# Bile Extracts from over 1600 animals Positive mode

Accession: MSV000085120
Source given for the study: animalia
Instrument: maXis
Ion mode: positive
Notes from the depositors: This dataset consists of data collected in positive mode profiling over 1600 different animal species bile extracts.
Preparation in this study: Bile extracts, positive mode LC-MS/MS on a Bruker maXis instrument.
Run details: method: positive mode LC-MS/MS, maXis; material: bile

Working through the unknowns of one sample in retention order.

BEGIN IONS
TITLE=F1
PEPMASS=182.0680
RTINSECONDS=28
180.041 7
179.053 6
167.044 100
165.036 18
154.074 8
150.054 22
148.038 13
143.018 9
140.052 6
139.012 6
138.052 7
137.045 8 C5H5N4O+
136.101 8
134.051 7
131.982 7
131.957 7
112.043 10
96.015 7
END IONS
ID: Best ion formula, uncertain: C6H8N5O2+. The call may need more than this one scan.

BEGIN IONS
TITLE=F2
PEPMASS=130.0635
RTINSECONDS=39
130.065 100 C9H8N+ precursor
128.045 5
103.053 27 C8H7+
102.076 5
END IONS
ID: Composition C9H8N+; not identified further. A better scan would help confirm this.

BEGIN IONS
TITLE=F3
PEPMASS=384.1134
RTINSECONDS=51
331.204 10
325.046 5
252.070 100
234.056 19
208.045 6
206.048 13
206.029 8
191.076 5 C5H11N4O4+
188.066 8 C6H10N3O4+
180.064 10 C9H10NO3+
164.069 5 C9H10NO2+
162.079 21
151.074 10
151.059 5 C5H11O5+
150.053 28
147.998 5
136.058 11
106.028 6 C6H4NO+
END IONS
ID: [M+H]+ of C14H17N5O8, probably S-N6-succinyladenosine, O=C(O)CC(Nc1ncnc2c1ncn2C1OC(CO)C(O)C1O)C(=O)O.
Candidates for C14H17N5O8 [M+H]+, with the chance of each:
0.71 S-N6-succinyladenosine, O=C(O)CC(Nc1ncnc2c1ncn2C1OC(CO)C(O)C1O)C(=O)O
0.29 something else

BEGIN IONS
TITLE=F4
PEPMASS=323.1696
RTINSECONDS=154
212.002 4
193.108 11 C9H13N4O+
193.041 5
192.101 100 C11H14NO2+
186.089 21
182.095 38 C13H12N+
181.089 5
165.108 9
164.108 78
164.047 5
163.094 4
140.079 4
138.092 6 C8H12NO+
137.096 4 C9H13O+
136.080 11
132.076 34 C4H10N3O2+
112.054 5
95.085 8 C7H11+
END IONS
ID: Best ion formula, uncertain: C15H23N4O4+. This ion alone may not settle the call.

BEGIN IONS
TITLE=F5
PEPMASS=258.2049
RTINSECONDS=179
258.205 36 C14H28NO3+ precursor
253.082 4
241.201 12
241.074 9
240.196 100 C14H26NO2+
231.056 5
223.190 6
222.184 46 C14H24NO+
222.110 7
219.048 4
213.037 5
201.117 12
174.084 5
171.122 5
170.055 5
166.022 5
140.104 5
103.049 6
END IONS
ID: Ion C14H28NO3+, likely [M+H]+ of C14H27NO3; structure open.

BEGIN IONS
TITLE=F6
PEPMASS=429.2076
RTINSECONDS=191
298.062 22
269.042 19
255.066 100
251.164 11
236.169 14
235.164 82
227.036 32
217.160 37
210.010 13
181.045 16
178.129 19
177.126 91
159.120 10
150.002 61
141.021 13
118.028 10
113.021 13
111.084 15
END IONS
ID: No confident formula. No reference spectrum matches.

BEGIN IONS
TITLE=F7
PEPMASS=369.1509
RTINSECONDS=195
369.152 85 C16H26NaO8+ precursor
367.232 3
323.154 3
250.101 3
249.133 3
245.103 4
235.120 3
211.140 3
199.118 4
199.022 11
194.119 8
193.119 100 C10H18NaO2+
191.070 3
166.053 4
162.998 4
141.067 14
133.106 3
117.070 4
END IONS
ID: Best ion formula, uncertain: C16H26NaO8+.

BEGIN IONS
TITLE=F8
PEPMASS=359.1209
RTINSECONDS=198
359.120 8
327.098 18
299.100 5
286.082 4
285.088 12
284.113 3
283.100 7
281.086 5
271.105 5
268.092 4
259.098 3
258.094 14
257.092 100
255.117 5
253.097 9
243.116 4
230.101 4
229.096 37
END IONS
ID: Formula candidates: C10H23N4O8S+, score 0.23. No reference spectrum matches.

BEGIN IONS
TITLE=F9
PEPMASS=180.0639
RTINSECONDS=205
174.989 6
162.054 25 C9H8NO2+
144.048 6
140.942 5
136.952 5
136.074 6 C8H10NO+
135.062 9
134.060 100 C8H8NO+
131.973 6
119.034 6
116.052 5
108.054 5
107.070 8
107.052 11
106.062 55
105.039 6
104.049 6 C7H6N+
95.049 5 C6H7O+
END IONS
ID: Ion C9H10NO3+, likely [M+H]+ of C9H9NO3; structure open.
Candidates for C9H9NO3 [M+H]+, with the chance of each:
0.32 O=C(O)CCC(=O)c1cccnc1
0.03 1-hydroxy-7,9a-dihydro-1H-quinolizine-2,6-dione, O=C1C=CN2C(=O)CC=CC2C1O
0.65 something else

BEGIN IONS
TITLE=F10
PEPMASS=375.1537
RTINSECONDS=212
315.135 32 C17H19N2O4+
301.121 25
288.135 14
287.141 82
285.116 14
283.104 61
274.127 14
273.121 83 C15H17N2O3+
256.119 13
255.112 100 C15H15N2O2+
241.094 29
227.118 37 C14H15N2O+
214.109 18
213.099 25
201.098 14
200.097 35
199.124 32 C13H15N2+
197.116 52 C11H17O3+
END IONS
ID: Ion C19H23N2O6+, likely [M+H]+ of C19H22N2O6; structure open.

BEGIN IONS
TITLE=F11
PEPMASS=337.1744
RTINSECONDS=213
293.154 6
275.138 6 C15H19N2O3+
248.084 4
229.102 7
228.062 3
196.089 6
188.076 5
187.097 4 C9H15O4+
182.077 8
171.041 3
165.076 9
164.070 100 C9H10NO2+
164.017 6
162.057 8
149.130 4
148.077 4
136.074 30 C8H10NO+
124.077 17
END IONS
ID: Best ion formula, uncertain: C17H25N2O5+.

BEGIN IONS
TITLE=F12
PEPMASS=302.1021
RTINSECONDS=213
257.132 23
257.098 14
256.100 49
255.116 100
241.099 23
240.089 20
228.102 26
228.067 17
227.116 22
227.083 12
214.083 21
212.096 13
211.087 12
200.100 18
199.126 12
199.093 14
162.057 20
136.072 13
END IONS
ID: Mass differences fit C2H2O3 to 228.102. No confident formula. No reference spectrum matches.

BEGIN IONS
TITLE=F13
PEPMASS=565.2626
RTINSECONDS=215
431.242 9
391.233 8 C19H35O8+
390.234 18
390.198 7
389.226 100 C21H34NaO5+
373.270 5
371.212 7
355.261 11
349.236 5
289.088 6
253.189 5
241.194 5
217.034 6 C8H9O7+
215.159 5
211.145 7
199.023 27 C8H7O6+
159.113 6
135.121 5
END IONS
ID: Best ion formula, uncertain: C27H42NaO11+.

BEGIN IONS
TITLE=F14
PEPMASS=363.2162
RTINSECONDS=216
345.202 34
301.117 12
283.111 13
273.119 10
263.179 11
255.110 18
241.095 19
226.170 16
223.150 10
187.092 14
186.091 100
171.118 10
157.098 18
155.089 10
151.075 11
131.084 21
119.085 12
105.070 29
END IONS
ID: Best ion formula, uncertain: C21H31O5+. Much of the strong signal is not assigned to this ion.

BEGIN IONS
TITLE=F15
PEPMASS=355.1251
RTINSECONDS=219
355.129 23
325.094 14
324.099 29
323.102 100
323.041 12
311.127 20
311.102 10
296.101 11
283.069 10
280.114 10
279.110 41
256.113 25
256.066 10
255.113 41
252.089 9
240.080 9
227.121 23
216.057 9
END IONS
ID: Best ion formula, uncertain: C17H20N2NaO5+. This ion alone may not settle the call.
